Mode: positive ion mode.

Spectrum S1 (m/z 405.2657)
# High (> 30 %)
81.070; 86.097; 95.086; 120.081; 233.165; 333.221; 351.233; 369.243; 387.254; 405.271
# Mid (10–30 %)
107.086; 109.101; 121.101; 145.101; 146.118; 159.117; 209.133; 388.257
Mass differences fit H2O to 387.254. Low-mass fragments fit 159.117 C12H15+, 146.118 C7H16NO2+, 145.101 C11H13+, 121.101 C9H13+, 109.101 C8H13+, 107.086 C8H11+, 95.086 C7H11+, 86.097 C5H12N+, 81.070 C6H9+. Observed at 3.5 min.

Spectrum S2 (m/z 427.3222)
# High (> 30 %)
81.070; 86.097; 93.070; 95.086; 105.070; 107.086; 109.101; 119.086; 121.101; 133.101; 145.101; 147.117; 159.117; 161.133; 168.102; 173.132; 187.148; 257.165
Low-mass fragments fit 173.132 C13H17+, 161.133 C12H17+, 159.117 C12H15+, 147.117 C11H15+, 145.101 C11H13+, 133.101 C10H13+, 121.101 C9H13+, 119.086 C9H11+, 109.101 C8H13+, 107.086 C8H11+, 105.070 C8H9+, 95.086 C7H11+, 93.070 C7H9+, 86.097 C5H12N+, 81.070 C6H9+. Observed at 3.4 min.

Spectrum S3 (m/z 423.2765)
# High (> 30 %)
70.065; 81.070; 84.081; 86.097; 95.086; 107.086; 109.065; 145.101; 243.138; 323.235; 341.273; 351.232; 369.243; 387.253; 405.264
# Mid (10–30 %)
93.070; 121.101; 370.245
Low-mass fragments fit 145.101 C11H13+, 121.101 C9H13+, 107.086 C8H11+, 95.086 C7H11+, 93.070 C7H9+, 86.097 C5H12N+, 84.081 C5H10N+, 81.070 C6H9+, 70.065 C4H8N+. Formula candidates: C25H35N4O2+, score 0.15. Observed at 3.4 min.

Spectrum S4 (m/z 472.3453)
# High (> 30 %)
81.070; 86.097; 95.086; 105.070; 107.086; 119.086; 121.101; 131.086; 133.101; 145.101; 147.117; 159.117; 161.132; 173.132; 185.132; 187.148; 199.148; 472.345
Formula candidates: C26H50NO4S+, score 0.86. The first would be C26H49NO4S as [M+H]+. Assuming C26H50NO4S+: main product ions: 199.148 C15H19+, 187.148 C14H19+, 185.132 C14H17+, 173.132 C13H17+, 161.132 C12H17+, 159.117 C12H15+, 147.117 C11H15+, 145.101 C11H13+, 133.101 C10H13+, 131.086 C10H11+, 121.101 C9H13+, 119.086 C9H11+, 107.086 C8H11+, 105.070 C8H9+, 95.086 C7H11+, 86.097 C5H12N+, 81.070 C6H9+. Observed at 3.4 min.

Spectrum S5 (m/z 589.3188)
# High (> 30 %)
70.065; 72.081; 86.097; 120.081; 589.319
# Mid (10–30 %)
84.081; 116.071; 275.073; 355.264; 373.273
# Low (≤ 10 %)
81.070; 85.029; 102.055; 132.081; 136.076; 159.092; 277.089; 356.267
Low-mass fragments fit 159.092 C10H11N2+, 136.076 C8H10NO+, 132.081 C9H10N+, 116.071 C5H10NO2+, 102.055 C4H8NO2+, 86.097 C5H12N+, 85.029 C4H5O2+, 84.081 C5H10N+, 81.070 C6H9+, 72.081 C4H10N+, 70.065 C4H8N+. Formula candidates: C25H45N6O10+, score 0.08. Observed at 3.4 min.

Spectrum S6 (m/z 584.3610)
# High (> 30 %)
70.065; 86.097; 277.216 [C18H29O2+]
# Mid (10–30 %)
67.055 [C5H7+]; 72.081; 81.070 [C6H9+]; 84.081; 85.029 [C4H5O2+]; 93.055 [C3H9O3+]; 93.070 [C7H9+]; 120.081; 125.096 [C8H13O+]; 145.050 [C6H9O4+]; 163.060 [C6H11O5+]; 189.112 [C9H17O4+]; 295.227 [C18H31O3+]
# Low (≤ 10 %)
95.086 [C7H11+]; 195.138 [C12H19O2+]
Best ion formula, uncertain: C27H54NO12+. A better scan would help confirm this. Observed at 3.4 min.

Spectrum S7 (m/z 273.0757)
# High (> 30 %)
107.049 [C7H7O+ (C8H6O4 lost)]; 123.044 [C7H7O2+ (C8H6O3 lost)]; 179.034 [C9H7O4+ (C6H6O lost)]; 273.075 [C15H13O5+ (precursor)]
# Mid (10–30 %)
95.049 [C6H7O+ (C9H6O4 lost)]; 151.039 [C8H7O3+ (C7H6O2 lost)]; 153.018 [C7H5O4+ (C8H8O lost)]; 227.071 [C14H11O3+ (CH2O2 lost)]; 255.065 [C15H11O4+ (H2O lost)]
# Low (≤ 10 %)
95.086; 107.085; 109.101; 121.101; 124.047; 148.076; 180.037; 232.927; 256.068
[M+H]+ of C15H12O5; best candidate, uncertain: BIDD:ER0071, O=C1c2c(O)cc(O)cc2OCC1c1ccc(O)cc1. Observed at 3.4 min.
Candidates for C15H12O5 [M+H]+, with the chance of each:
- BIDD:ER0071, O=C1c2c(O)cc(O)cc2OCC1c1ccc(O)cc1, p=51%
- 6-Hydroxydihydrodaidzein, O=C1c2cc(O)c(O)cc2OCC1c1ccc(O)cc1, p=18%
- 8-Hydroxydihydrodaidzein, O=C1c2ccc(O)c(O)c2OCC1c1ccc(O)cc1, p=5%
- 7,8-dihydroxy-3-(4-hydroxyphenyl)-3,4-dihydrochromen-2-one, O=C1Oc2c(ccc(O)c2O)CC1c1ccc(O)cc1, p=4%
- none of these, p=22%

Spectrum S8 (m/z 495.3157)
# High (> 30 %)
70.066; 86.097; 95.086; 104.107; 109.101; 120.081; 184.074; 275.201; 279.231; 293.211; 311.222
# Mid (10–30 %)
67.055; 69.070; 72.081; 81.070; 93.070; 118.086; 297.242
Low-mass fragments fit 118.086 C5H12NO2+, 109.101 C8H13+, 104.107 C5H14NO+, 95.086 C7H11+, 93.070 C7H9+, 86.097 C5H12N+, 81.070 C6H9+, 72.081 C4H10N+, 70.066 C4H8N+, 69.070 C5H9+, 67.055 C5H7+. Observed at 3.4 min.

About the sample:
Sample origin: Mus musculus
Acquired on: Q Exactive
Material: feces
Strain: C57BL/6N
Method: C18 UHPLC, Q Exactive, positive mode
Project: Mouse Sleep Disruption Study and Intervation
Keywords: Sleep Disruption
MassIVE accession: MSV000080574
